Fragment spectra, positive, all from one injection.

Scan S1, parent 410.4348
{102.0926, 598}
{135.1031, 627}
{137.1324, 568} [C10H17+]
{141.1467, 637}
{158.1535, 7598} [C9H20NO+]
{159.1582, 1375}
{160.1686, 598} [C9H22NO+]
{168.1813, 568}
{171.0056, 1135}
{186.1865, 2571}
{256.2606, 608}
{264.1358, 568}
{319.1524, 667}
{410.4350, 10000} [precursor]
Interpretation: Ion formula probably C27H56NO+. This scan alone may not settle the call. Estimated probability 0.84. RT 11.7 min.

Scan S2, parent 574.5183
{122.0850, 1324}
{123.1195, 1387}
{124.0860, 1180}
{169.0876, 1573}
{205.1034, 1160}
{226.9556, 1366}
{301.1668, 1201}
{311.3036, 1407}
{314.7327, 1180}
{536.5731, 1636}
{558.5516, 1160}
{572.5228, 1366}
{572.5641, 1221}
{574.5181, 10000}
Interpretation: Ion formula probably C35H69NNaO3+. This ion alone may not settle the call. Some main peaks are unassigned, so the spectrum may be mixed. RT 11.8 min.

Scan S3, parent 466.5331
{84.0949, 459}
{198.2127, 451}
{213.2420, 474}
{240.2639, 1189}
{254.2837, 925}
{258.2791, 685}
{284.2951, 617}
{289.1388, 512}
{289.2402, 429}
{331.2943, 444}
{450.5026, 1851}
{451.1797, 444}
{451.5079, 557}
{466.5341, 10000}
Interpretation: Ion formula probably C32H68N+. RT 12.1 min.

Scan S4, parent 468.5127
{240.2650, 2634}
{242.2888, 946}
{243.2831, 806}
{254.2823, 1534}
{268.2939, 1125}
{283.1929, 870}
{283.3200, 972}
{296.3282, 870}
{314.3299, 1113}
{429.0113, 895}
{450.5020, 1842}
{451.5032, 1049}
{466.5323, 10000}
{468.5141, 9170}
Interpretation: Precursor loses H2O to 450.5020. No confident formula. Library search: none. RT 12.1 min.

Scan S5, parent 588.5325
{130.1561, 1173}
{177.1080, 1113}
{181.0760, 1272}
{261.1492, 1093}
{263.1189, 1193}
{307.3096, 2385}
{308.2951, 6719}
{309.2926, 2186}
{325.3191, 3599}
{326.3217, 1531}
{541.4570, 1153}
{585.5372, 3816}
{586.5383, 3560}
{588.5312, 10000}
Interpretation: Ion formula probably C36H71NNaO3+. This ion alone may not settle the call. Some main peaks are unassigned, so the spectrum may be mixed. RT 12.3 min.

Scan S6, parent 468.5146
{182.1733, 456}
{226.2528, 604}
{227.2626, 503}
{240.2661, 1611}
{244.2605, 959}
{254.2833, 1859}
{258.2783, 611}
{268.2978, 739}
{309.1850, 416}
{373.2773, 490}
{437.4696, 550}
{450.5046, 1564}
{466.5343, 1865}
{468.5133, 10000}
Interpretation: Precursor loses H2O to 450.5046. No confident formula. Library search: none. RT 12.3 min.

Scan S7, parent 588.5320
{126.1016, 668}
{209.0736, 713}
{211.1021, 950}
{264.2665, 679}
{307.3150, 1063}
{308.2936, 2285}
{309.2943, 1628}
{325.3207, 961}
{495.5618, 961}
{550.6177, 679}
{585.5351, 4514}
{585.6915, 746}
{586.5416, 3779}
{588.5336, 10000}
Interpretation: Ion formula C36H71NNaO3+; adduct and structure open. This ion alone may not settle the call. RT 12.4 min.

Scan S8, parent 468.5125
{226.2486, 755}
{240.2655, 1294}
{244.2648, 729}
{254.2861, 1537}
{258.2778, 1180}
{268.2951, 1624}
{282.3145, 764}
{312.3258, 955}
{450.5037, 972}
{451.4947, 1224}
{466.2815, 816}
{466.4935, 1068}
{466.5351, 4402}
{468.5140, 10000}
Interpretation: Precursor loses H2O to 450.5037. No confident formula. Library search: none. RT 12.4 min.

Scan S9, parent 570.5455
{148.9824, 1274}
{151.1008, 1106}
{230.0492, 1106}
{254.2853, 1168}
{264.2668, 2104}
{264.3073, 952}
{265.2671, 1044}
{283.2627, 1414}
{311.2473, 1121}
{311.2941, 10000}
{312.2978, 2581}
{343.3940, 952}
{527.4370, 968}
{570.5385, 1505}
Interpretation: Tentative formulas, best first: C35H72NO4+ (score 0.15, explains 29%). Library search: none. RT 12.5 min.

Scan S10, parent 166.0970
{96.0674, 388}
{106.0592, 403}
{107.0607, 1539} [C6H7N2+ (C2H5NO lost)]
{108.0563, 396}
{108.0707, 396}
{109.0753, 388}
{111.9023, 469}
{122.0788, 462}
{124.0869, 10000} [C6H10N3+ (C2H2O lost)]
{125.0909, 1224}
{132.0431, 454}
{135.0940, 396}
{148.0909, 418}
{148.1295, 521}
Interpretation: Ion C8H12N3O+, likely [M+H]+ of C8H11N3O; structure open. This scan alone may not settle the call. Estimated probability 0.89. RT 12.5 min.
Structure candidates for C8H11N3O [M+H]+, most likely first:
- N-(4,6-dimethylpyrimidin-2-yl)acetamide, CC(=O)Nc1nc(C)cc(C)n1: 0.17
- none of these: 0.83

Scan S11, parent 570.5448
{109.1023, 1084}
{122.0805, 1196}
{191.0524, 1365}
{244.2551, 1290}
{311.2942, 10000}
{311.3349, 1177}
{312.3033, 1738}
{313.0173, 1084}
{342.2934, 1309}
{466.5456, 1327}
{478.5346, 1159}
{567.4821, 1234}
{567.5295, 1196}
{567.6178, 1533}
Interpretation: Ion formula probably C35H72NO4+. This scan alone may not settle the call. RT 12.5 min.

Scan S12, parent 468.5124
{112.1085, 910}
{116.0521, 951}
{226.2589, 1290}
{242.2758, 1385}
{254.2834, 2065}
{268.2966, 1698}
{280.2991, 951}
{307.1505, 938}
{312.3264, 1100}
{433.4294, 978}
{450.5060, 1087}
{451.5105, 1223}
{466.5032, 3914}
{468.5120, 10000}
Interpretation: Ion formula probably C31H66NO+. This scan alone may not settle the call. RT 12.7 min.

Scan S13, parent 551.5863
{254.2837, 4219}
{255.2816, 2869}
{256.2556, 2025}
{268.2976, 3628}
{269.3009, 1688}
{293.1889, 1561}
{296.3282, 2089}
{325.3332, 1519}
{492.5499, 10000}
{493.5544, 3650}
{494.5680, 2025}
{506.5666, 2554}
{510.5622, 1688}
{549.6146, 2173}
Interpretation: Precursor loses CH3NO to 506.5666. Tentative formulas, best first: C36H75N2O+ (score 0.22, explains 60%). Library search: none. RT 12.8 min.

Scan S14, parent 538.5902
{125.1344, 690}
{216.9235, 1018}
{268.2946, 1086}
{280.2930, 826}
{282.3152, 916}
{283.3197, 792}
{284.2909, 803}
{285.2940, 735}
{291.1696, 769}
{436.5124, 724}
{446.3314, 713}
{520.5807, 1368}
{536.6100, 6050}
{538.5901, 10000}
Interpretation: Precursor loses H2O to 520.5807. No confident formula. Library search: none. RT 12.9 min.

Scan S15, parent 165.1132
{96.0685, 776}
{104.0482, 867} [C7H6N+ (CH7N3 lost)]
{105.0462, 903}
{106.0612, 1335}
{107.0596, 2979} [C6H7N2+ (C2H6N2 lost)]
{117.0489, 668}
{121.0749, 1065} [C7H9N2+ (CH4N2 lost)]
{122.0586, 1553} [C5H6N4+•]
{123.0996, 1444}
{124.0875, 10000} [C6H10N3+ (C2H3N lost)]
{133.0295, 776}
{133.0753, 993}
{146.0201, 1191}
{148.0891, 993}
Interpretation: Ion formula probably C8H13N4+. Estimated probability 0.81. RT 13.2 min.

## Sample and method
Source: Homo sapiens
Mass spectrometer: maXis
Run details: material: cystic fibrosis sputum; clinical group: cystic fibrosis; treatment: uncultured sputum
Data set: WinCF pH Experiment Dec 2015
Accession: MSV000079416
